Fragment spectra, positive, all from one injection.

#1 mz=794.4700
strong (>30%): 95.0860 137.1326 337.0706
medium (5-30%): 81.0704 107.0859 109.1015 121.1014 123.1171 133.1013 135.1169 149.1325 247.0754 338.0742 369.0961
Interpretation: Small ions: 149.1325 C11H17+, 137.1326 C10H17+, 123.1171 C9H15+, 109.1015 C8H13+, 107.0859 C8H11+, 95.0860 C7H11+, 81.0704 C6H9+. Observed at 425 s.

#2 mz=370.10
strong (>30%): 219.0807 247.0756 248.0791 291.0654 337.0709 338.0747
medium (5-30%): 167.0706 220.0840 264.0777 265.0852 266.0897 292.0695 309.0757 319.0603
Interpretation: Tentative composition C20H17O7+. What was isolated is the M+1 isotope of that ion. Observed at 425 s.

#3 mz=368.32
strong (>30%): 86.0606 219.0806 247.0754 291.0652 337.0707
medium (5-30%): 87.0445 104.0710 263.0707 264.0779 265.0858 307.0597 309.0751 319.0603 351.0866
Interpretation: Small ions: 104.0710 C4H10NO2+, 87.0445 C4H7O2+, 86.0606 C4H8NO+. Observed at 426 s.

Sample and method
Organism or sample type: Euphorbiaceae
Instrument: Q-Exactive Plus
Preparation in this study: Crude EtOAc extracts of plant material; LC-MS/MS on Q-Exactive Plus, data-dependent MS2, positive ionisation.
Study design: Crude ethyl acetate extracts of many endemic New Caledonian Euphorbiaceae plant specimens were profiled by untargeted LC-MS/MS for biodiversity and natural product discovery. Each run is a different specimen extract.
Extract: ethyl acetate
Setting: New Caledonia
Method: Q-Exactive Plus, ddMS2, positive mode
Material: plant crude extract
Data set: New Caledonian Euphorbiaceae part2
